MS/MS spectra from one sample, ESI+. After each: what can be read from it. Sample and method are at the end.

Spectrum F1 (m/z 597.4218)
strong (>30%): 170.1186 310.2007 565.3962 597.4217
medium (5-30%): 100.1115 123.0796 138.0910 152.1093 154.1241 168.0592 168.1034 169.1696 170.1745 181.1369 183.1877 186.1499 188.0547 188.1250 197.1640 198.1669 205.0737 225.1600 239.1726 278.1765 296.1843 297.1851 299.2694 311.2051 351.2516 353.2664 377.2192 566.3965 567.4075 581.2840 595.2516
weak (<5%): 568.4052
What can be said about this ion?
Losses from the precursor: CH2O to 567.4075, CH4O to 565.3962. By mass alone: 170.1186 C9H16NO2+, 169.1696 C10H21N2+, 100.1115 C6H14N+. Retention 3.4 min.

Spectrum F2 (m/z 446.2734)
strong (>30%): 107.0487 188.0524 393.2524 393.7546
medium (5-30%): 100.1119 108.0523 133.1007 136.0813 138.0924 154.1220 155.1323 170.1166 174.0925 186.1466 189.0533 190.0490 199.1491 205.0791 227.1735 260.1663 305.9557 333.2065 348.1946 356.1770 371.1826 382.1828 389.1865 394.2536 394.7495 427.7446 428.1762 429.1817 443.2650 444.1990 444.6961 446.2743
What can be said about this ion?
By mass alone: 133.1007 C10H13+, 100.1119 C6H14N+. Retention 3.3 min.

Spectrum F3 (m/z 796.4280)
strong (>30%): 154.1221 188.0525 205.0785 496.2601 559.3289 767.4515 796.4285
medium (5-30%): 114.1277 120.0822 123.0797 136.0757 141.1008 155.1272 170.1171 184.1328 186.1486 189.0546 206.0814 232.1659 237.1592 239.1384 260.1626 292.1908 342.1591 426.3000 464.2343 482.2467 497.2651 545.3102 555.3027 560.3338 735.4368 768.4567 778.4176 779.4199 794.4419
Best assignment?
Losses from the precursor: H2O to 778.4176. By mass alone: 114.1277 C7H16N+. Retention 3.5 min.

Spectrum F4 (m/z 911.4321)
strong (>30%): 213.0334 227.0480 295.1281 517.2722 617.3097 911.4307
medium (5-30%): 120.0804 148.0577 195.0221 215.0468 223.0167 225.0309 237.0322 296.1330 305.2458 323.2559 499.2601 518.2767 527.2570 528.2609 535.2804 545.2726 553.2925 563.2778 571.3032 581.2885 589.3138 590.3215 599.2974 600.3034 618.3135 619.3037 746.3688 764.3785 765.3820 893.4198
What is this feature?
Losses from the precursor: H2O to 893.4198. By mass alone: 120.0804 C8H10N+. Often a marker: 120.0804 (phenylalanine immonium); isomers are possible. Retention 3.4 min.

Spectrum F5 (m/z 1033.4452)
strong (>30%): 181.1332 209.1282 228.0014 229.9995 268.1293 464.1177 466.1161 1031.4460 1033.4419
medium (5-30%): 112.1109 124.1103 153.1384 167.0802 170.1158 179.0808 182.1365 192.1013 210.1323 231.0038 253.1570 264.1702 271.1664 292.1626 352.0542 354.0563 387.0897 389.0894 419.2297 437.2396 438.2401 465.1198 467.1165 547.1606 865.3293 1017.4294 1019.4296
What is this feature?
By mass alone: 153.1384 C9H17N2+, 112.1109 C7H14N+. Retention 3.4 min.

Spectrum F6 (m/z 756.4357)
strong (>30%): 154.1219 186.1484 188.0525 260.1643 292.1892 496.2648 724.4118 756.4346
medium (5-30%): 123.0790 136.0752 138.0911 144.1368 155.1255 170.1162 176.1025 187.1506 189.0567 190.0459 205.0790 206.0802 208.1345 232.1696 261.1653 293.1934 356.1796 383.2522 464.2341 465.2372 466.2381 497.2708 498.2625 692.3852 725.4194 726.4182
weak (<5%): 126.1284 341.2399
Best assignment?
C40H62N5O7S+; most likely C40H61N5O7S as [M+H]+. No structure assigned. Confidence 0.79. Retention 3.5 min.
Peak formulas, by exact mass: m/z 126.1284 C8H16N+; m/z 136.0752 C8H10NO+; m/z 138.0911 C8H12NO+; m/z 154.1219 C9H16NO+; m/z 176.1025 C6H14N3O3+; m/z 186.1484 C10H20NO2+; m/z 190.0459 C5H8N3O5+; m/z 205.0790 C11H13N2S+; m/z 232.1696 C15H22NO+; m/z 260.1643 C16H22NO2+; m/z 341.2399 C13H33N4O6+; m/z 496.2648 C28H38N3O3S+; m/z 692.3852 C38H54N5O5S+ (loss of C2H8O2); m/z 724.4118 C39H58N5O6S+ (loss of CH4O); m/z 725.4194 C39H59N5O6S+•; m/z 756.4346 C40H62N5O7S+ precursor

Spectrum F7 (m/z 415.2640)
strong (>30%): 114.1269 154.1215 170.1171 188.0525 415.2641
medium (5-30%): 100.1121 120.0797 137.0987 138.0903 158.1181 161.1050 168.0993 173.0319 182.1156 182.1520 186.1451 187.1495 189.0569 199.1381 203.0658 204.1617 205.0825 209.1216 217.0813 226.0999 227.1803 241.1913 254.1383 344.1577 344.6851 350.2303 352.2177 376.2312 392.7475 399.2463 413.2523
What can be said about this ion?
By mass alone: 158.1181 C8H16NO2+, 114.1269 C7H16N+, 100.1121 C6H14N+. Retention 3.4 min.

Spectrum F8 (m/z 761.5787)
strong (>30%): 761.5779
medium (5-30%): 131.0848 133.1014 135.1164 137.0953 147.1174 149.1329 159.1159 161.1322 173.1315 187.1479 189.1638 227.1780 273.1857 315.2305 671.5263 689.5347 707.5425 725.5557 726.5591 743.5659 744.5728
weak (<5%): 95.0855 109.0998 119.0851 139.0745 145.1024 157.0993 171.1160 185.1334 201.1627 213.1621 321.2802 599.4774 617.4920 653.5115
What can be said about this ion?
C42H81O11+; most likely C42H80O11 as [M+H]+. No structure assigned. Confidence 0.77. Retention 3.4 min.
Chance of each structure for C42H80O11 [M+H]+: Caylobolide B, CCCCC(C)C1CC(O)CCCC(O)CC(O)CC(O)CCCC(O)CCCC(O)CCCC(O)CCCC(O)CC(O)CCCC(C)=CC(=O)O1 0.12; something else 0.88
Peak formulas, by exact mass: m/z 95.0855 C7H11+; m/z 119.0851 C9H11+; m/z 131.0848 C10H11+; m/z 133.1014 C10H13+; m/z 135.1164 C10H15+; m/z 137.0953 C9H13O+; m/z 139.0745 C8H11O2+; m/z 147.1174 C11H15+; m/z 149.1329 C11H17+; m/z 159.1159 C12H15+; m/z 161.1322 C12H17+; m/z 171.1160 C13H15+; m/z 173.1315 C13H17+; m/z 185.1334 C14H17+; m/z 187.1479 C14H19+; m/z 189.1638 C14H21+; m/z 201.1627 C15H21+; m/z 227.1780 C17H23+; m/z 273.1857 C18H25O2+; m/z 315.2305 C21H31O2+; m/z 321.2802 C21H37O2+; m/z 671.5263 C42H71O6+ (loss of H10O5); m/z 689.5347 C42H73O7+ (loss of H8O4); m/z 707.5425 C42H75O8+ (loss of 3 H2O); m/z 725.5557 C42H77O9+ (loss of 2 H2O); m/z 726.5591 C42H78O9+•; m/z 743.5659 C42H79O10+ (loss of H2O); m/z 761.5779 C42H81O11+ precursor

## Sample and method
Sample origin: Cyanobacteria
Mass spectrometer: maXis
Title: Cyanobacteria Plate 32 33 34
